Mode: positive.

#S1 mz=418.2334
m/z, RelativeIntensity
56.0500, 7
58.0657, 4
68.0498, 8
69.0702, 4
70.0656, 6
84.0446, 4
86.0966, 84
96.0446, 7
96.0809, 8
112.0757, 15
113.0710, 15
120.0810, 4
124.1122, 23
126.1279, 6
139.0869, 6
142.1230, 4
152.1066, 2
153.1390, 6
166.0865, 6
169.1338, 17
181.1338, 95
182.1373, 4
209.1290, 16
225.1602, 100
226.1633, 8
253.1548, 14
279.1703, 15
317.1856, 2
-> By mass alone: 169.1338 C9H17N2O+, 124.1122 C8H14N+, 113.0710 C5H9N2O+, 86.0966 C5H12N+, 68.0498 C4H6N+. Possible markers: 86.0966 (leucine or isoleucine immonium). Formula candidates: C22H32N3O5+, score 0.62. If right, neutral C22H31N3O5, [M+H]+. RT 257 s.

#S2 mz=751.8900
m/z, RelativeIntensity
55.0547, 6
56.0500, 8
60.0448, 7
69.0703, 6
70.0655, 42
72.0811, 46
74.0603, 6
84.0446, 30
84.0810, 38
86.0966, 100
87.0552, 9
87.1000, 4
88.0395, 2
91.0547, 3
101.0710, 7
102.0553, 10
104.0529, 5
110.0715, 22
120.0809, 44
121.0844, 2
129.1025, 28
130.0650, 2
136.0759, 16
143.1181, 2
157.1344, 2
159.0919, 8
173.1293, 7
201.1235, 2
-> By mass alone: 120.0809 C8H10N+, 86.0966 C5H12N+, 84.0810 C5H10N+, 72.0811 C4H10N+, 70.0655 C4H8N+. Possible markers: 120.0809 (phenylalanine immonium), 86.0966 (leucine or isoleucine immonium), 84.0810 (lysine or pipecolate immonium). RT 257 s.

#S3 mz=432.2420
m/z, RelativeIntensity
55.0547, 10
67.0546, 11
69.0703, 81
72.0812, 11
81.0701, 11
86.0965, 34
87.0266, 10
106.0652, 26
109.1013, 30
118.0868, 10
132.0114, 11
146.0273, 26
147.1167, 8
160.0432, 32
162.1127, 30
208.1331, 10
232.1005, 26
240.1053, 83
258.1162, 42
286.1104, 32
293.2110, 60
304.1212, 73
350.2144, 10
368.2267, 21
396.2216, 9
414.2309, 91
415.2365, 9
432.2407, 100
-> Neutral losses: H2O to 414.2309, 2 H2O to 396.2216, CH2O2 + H2O to 368.2267. Likely formula C21H37NO6S ([M+H]+, ion C21H38NO6S+). RT 244 s.

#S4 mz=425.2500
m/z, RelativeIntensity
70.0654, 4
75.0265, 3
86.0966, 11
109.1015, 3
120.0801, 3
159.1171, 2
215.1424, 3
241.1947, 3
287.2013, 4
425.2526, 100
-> By mass alone: 159.1171 C12H15+, 109.1015 C8H13+, 86.0966 C5H12N+, 70.0654 C4H8N+. Possible markers: 86.0966 (leucine or isoleucine immonium), 70.0654 (proline immonium). RT 246 s.

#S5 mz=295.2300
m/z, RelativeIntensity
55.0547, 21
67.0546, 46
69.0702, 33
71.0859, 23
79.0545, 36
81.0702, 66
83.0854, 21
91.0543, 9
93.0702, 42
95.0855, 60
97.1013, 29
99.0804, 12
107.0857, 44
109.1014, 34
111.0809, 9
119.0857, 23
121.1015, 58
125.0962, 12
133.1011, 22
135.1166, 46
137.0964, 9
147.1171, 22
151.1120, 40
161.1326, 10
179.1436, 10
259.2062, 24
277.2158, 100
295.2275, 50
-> By mass alone: 95.0855 C7H11+, 93.0702 C7H9+, 81.0702 C6H9+, 79.0545 C6H7+, 67.0546 C5H7+. RT 248 s.

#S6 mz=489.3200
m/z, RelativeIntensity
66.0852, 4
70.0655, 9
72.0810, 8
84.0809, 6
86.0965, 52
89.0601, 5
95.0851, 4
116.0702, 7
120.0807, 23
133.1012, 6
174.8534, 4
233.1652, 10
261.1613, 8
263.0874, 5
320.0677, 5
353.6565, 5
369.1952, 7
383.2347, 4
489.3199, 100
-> By mass alone: 120.0807 C8H10N+, 116.0702 C5H10NO2+, 86.0965 C5H12N+, 72.0810 C4H10N+, 70.0655 C4H8N+. Possible markers: 120.0807 (phenylalanine immonium), 86.0965 (leucine or isoleucine immonium), 70.0655 (proline immonium). RT 247 s.

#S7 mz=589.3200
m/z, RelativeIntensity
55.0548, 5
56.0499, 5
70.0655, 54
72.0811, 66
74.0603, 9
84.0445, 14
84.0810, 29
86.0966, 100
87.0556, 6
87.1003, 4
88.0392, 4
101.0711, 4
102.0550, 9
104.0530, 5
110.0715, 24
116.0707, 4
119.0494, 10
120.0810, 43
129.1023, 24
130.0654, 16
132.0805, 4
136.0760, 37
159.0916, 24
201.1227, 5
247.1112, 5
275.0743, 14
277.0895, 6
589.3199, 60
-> By mass alone: 136.0760 C8H10NO+, 120.0810 C8H10N+, 86.0966 C5H12N+, 72.0811 C4H10N+, 70.0655 C4H8N+. Possible markers: 136.0760 (tyrosine immonium), 120.0810 (phenylalanine immonium), 86.0966 (leucine or isoleucine immonium). Formula candidates: C25H45N6O10+, score 0.19. RT 237 s.

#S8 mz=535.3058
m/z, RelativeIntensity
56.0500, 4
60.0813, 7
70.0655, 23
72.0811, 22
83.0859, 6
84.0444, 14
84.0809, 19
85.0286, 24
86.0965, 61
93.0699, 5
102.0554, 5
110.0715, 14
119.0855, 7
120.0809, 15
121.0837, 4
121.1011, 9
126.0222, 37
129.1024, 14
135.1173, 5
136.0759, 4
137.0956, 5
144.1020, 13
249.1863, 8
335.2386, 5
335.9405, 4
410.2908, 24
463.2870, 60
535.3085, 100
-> By mass alone: 86.0965 C5H12N+, 85.0286 C4H5O2+, 84.0809 C5H10N+, 72.0811 C4H10N+, 70.0655 C4H8N+. Possible markers: 86.0965 (leucine or isoleucine immonium), 85.0286 (the acylcarnitine marker), 84.0809 (lysine or pipecolate immonium). RT 246 s.

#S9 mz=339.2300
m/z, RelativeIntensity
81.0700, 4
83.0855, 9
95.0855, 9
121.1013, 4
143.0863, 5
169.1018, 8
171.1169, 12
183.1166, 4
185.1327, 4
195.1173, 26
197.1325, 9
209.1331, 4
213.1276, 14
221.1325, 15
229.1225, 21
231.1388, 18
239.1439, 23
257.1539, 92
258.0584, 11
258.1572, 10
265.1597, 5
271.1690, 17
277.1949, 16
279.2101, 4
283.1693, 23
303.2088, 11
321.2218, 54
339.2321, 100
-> Neutral losses: 2 H2O to 303.2088. Best ion formula, uncertain: C23H31O2+. RT 253 s.

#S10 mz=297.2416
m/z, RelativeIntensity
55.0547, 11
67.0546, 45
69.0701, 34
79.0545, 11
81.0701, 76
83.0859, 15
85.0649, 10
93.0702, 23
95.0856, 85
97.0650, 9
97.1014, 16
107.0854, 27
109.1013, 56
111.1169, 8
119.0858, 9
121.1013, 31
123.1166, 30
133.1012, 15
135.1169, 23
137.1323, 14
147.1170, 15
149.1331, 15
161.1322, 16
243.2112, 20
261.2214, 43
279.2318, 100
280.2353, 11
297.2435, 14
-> Neutral losses: H2O to 279.2318, 2 H2O to 261.2214, 3 H2O to 243.2112. A weak lead: FA 18:1;O2, C18H34O4, [M+H-H2O]+. RT 259 s.

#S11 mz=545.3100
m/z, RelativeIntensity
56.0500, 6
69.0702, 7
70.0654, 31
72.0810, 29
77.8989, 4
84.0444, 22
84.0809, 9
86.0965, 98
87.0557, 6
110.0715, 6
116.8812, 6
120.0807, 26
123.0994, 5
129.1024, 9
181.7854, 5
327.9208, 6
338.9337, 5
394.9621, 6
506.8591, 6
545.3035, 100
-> By mass alone: 120.0807 C8H10N+, 86.0965 C5H12N+, 84.0444 C4H6NO+, 72.0810 C4H10N+, 70.0654 C4H8N+. Possible markers: 120.0807 (phenylalanine immonium), 86.0965 (leucine or isoleucine immonium), 84.0444 (glutamate or glutamine fragment). RT 247 s.

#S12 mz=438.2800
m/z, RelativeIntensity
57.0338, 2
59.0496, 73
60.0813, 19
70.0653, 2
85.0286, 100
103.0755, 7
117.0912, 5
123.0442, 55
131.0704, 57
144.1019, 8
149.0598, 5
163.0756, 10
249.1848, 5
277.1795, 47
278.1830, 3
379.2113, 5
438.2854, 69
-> By mass alone: 131.0704 C6H11O3+, 123.0442 C7H7O2+, 85.0286 C4H5O2+, 60.0813 C3H10N+, 59.0496 C3H7O+. Possible markers: 85.0286 (the acylcarnitine marker). RT 254 s.

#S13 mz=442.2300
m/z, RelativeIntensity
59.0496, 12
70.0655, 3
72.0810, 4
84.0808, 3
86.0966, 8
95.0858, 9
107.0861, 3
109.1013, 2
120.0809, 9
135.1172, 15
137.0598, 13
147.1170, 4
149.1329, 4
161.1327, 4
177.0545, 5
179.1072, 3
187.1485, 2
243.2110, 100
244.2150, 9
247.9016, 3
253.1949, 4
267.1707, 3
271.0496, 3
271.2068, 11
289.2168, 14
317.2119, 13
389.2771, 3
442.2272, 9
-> By mass alone: 135.1172 C10H15+, 120.0809 C8H10N+, 95.0858 C7H11+, 86.0966 C5H12N+, 59.0496 C3H7O+. RT 254 s.

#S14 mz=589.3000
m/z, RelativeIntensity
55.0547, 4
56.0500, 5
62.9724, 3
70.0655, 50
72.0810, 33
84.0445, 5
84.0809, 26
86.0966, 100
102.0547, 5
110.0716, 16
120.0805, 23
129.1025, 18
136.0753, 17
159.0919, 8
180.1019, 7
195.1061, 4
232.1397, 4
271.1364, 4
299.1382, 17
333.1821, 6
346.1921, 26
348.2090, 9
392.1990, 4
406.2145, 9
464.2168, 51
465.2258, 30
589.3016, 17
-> Main product ions: 464.2168 C26H30N3O5+, 346.1921 C22H24N3O+, 86.0966 C5H12N+, 84.0809 C5H10N+, 72.0810 C4H10N+, 70.0655 C4H8N+. Best ion formula, uncertain: C33H41N4O6+. RT 256 s.
Ranked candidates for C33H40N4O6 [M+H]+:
  0.11 CC=C1C(=CC2=NC(=Cc3[nH]c(CC4NC(=O)C(CC)=C4C)c(C)c3CCC(=O)O)C(CCC(=O)O)=C2C)NC(=O)C1C (in silico)
  0.89 other

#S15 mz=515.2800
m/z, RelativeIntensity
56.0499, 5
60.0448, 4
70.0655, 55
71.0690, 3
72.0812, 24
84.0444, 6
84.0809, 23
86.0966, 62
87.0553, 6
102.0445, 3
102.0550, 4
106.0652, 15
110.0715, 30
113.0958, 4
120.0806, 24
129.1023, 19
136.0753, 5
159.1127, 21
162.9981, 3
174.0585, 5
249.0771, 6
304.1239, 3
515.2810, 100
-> By mass alone: 120.0806 C8H10N+, 110.0715 C5H8N3+, 86.0966 C5H12N+, 72.0812 C4H10N+, 70.0655 C4H8N+. Possible markers: 120.0806 (phenylalanine immonium), 110.0715 (histidine immonium), 86.0966 (leucine or isoleucine immonium). RT 240 s.

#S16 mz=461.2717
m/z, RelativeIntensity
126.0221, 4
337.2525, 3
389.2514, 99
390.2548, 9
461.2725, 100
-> Likely formula C21H42O9 ([M+Na]+, ion C21H42NaO9+). A better scan would help confirm this. RT 254 s.
Ranked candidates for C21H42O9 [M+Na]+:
  0.35 CCCCCCOCCOCCOCCOCCOCCOCCOCCC(=O)O
  0.15 CC(O)COC(C)COC(C)COC(C)COC(C)COC(C)COCCC(=O)O
  0.50 other

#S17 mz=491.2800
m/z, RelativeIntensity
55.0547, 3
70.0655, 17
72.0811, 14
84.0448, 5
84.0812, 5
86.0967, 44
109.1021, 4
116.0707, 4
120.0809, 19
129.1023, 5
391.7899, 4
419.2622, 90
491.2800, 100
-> By mass alone: 129.1023 C6H13N2O+, 120.0809 C8H10N+, 86.0967 C5H12N+, 72.0811 C4H10N+, 70.0655 C4H8N+. Possible markers: 120.0809 (phenylalanine immonium), 86.0967 (leucine or isoleucine immonium), 70.0655 (proline immonium). Formula candidates: C32H35N4O+, score 0.09. RT 243 s.

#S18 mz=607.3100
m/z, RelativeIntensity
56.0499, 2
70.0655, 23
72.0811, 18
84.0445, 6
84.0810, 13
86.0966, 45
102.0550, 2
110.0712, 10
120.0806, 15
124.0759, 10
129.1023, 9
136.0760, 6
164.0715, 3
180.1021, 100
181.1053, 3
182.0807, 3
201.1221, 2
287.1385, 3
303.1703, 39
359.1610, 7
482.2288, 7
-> Likely formula C33H42N4O7 ([M+H]+, ion C33H43N4O7+). A better scan would help confirm this. RT 251 s.

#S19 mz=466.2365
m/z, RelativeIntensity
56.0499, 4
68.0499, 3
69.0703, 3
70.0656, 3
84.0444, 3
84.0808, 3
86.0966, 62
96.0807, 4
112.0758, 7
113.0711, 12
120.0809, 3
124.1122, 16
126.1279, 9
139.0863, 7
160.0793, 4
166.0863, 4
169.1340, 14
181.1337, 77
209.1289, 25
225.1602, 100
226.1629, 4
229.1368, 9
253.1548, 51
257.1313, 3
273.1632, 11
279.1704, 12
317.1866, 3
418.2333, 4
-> By mass alone: 169.1340 C9H17N2O+, 126.1279 C8H16N+, 124.1122 C8H14N+, 113.0711 C5H9N2O+, 86.0966 C5H12N+. Possible markers: 86.0966 (leucine or isoleucine immonium). Formula candidates: C23H36N3O5S+, score 0.47. RT 258 s.

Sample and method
Species: Mus musculus
Instrument: Q Exactive
Extract: methanol-water (1:1)
Method: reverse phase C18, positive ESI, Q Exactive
Material: caecum
Dataset: ABX 3D Mouse Plates 1-16
Accession: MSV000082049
